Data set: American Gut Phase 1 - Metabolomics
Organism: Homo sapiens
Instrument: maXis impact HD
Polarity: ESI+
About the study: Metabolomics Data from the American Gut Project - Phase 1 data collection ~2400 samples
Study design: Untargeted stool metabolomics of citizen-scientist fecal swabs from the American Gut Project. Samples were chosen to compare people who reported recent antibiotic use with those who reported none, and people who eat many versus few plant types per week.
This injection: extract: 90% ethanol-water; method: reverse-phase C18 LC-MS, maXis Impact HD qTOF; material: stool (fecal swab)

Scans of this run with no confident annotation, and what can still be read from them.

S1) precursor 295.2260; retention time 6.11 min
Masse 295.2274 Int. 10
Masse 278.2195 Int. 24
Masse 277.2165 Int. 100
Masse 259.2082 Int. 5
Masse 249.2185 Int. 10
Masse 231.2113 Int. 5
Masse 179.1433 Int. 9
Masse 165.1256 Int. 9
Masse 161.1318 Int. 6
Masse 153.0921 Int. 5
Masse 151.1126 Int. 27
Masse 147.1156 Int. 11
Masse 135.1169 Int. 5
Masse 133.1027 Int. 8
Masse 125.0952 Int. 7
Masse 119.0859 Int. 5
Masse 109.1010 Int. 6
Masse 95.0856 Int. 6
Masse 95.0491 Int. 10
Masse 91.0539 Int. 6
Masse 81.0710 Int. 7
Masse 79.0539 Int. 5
Probably FA 18:3;O, C18H30O3, as [M+H]+.
Annotated peaks: 79.0539 C6H7+ | 91.0539 C7H7+ | 95.0491 C6H7O+ | 95.0856 C7H11+ | 109.1010 C8H13+ | 119.0859 C9H11+ | 125.0952 C8H13O+ | 135.1169 C10H15+ | 151.1126 C10H15O+ | 161.1318 C12H17+ | 179.1433 C12H19O+ | 231.2113 C17H27+ (loss of CH2O2 + H2O) | 277.2165 C18H29O2+ (loss of H2O) | 295.2274 C18H31O3+ (precursor)

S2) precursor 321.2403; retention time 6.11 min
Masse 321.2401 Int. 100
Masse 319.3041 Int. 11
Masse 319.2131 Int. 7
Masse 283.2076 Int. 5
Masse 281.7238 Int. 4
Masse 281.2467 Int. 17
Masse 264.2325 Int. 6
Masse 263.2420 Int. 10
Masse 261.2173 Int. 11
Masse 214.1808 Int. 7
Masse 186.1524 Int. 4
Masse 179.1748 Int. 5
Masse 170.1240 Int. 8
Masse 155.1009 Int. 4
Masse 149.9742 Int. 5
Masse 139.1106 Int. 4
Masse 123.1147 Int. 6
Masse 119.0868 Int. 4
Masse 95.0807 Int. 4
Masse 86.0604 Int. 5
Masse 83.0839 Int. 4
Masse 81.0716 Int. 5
Tentative composition C18H34NaO3+. This scan alone may not settle the call.

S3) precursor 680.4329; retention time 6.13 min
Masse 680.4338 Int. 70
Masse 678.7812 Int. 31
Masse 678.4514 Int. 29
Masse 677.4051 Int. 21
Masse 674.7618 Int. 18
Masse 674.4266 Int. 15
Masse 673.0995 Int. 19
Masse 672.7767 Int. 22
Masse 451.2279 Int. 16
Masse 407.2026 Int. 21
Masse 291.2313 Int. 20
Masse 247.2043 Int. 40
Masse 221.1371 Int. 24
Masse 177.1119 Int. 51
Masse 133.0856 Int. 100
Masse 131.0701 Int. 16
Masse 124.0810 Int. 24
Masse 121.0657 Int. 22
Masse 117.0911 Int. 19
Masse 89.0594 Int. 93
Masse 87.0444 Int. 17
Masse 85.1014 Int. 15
Small ions: 133.0856 C6H13O3+, 131.0701 C6H11O3+, 117.0911 C6H13O2+, 89.0594 C4H9O2+, 87.0444 C4H7O2+, 85.1014 C6H13+. Commonly read as 133.0856 (polyethylene glycol unit), 89.0594 (polyethylene glycol unit), though other structures fit.

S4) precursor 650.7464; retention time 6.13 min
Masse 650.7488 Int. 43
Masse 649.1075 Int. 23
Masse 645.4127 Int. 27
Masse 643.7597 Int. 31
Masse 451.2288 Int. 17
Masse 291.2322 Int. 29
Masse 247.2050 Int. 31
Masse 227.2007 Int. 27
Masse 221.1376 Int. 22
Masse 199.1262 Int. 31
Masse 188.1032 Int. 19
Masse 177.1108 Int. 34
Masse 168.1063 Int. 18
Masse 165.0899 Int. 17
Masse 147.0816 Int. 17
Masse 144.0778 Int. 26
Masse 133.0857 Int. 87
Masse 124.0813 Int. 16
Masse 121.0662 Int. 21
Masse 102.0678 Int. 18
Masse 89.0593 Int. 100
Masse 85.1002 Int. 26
Small ions: 133.0857 C6H13O3+, 89.0593 C4H9O2+. Commonly read as 133.0857 (polyethylene glycol unit), 89.0593 (polyethylene glycol unit), though other structures fit.

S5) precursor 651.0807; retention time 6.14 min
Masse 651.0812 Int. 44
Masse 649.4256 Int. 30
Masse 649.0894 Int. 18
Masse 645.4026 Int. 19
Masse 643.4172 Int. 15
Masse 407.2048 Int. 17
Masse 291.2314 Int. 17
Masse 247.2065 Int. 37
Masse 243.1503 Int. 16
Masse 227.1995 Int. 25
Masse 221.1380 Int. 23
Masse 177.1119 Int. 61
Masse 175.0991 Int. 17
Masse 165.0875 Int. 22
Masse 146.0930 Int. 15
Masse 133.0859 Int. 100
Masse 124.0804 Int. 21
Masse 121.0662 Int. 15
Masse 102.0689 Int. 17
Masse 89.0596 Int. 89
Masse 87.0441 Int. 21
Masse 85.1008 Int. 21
Small ions: 133.0859 C6H13O3+, 89.0596 C4H9O2+, 87.0441 C4H7O2+, 85.1008 C6H13+. Commonly read as 133.0859 (polyethylene glycol unit), 89.0596 (polyethylene glycol unit), though other structures fit.

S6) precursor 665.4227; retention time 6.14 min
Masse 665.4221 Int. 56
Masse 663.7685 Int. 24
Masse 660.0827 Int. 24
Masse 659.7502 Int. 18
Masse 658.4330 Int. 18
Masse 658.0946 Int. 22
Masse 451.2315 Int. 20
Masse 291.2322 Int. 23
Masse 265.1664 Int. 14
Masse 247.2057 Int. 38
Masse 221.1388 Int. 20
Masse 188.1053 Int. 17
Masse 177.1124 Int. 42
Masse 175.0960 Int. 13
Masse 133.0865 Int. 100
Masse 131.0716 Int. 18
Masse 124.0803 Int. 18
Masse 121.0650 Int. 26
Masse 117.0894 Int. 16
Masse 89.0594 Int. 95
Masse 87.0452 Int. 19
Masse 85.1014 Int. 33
Tentative composition C35H62NaO10+. This ion alone may not settle the call.
Annotated peaks: 85.1014 C6H13+ | 121.0650 C8H9O+ | 175.0960 C8H15O4+ | 247.2057 C17H27O+ | 291.2322 C19H31O2+ | 451.2315 C22H36NaO8+ | 665.4221 C35H62NaO10+ (precursor)

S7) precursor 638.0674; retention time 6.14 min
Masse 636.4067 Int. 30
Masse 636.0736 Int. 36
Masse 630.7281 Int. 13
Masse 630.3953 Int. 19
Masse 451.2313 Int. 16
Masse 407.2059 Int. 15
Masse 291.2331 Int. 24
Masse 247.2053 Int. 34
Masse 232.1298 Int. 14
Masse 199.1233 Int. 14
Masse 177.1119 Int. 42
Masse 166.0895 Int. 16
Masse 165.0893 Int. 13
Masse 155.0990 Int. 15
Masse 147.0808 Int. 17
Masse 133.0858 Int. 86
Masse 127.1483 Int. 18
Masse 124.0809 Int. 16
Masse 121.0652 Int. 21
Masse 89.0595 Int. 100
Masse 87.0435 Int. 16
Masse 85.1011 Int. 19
Small ions: 133.0858 C6H13O3+, 127.1483 C9H19+, 121.0652 C8H9O+, 89.0595 C4H9O2+, 87.0435 C4H7O2+, 85.1011 C6H13+. Commonly read as 133.0858 (polyethylene glycol unit), 89.0595 (polyethylene glycol unit), though other structures fit.

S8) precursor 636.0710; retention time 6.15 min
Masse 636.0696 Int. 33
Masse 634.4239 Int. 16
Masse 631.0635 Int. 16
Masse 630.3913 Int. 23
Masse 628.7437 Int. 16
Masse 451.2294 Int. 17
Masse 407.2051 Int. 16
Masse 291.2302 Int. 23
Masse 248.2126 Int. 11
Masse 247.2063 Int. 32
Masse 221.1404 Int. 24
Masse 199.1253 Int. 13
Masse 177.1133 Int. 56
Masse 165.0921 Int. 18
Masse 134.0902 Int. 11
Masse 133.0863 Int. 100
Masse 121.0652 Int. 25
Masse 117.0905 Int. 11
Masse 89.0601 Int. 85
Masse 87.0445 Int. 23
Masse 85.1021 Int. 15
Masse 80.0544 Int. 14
Small ions: 133.0863 C6H13O3+, 121.0652 C8H9O+, 89.0601 C4H9O2+, 87.0445 C4H7O2+. Commonly read as 133.0863 (polyethylene glycol unit), 89.0601 (polyethylene glycol unit), though other structures fit.
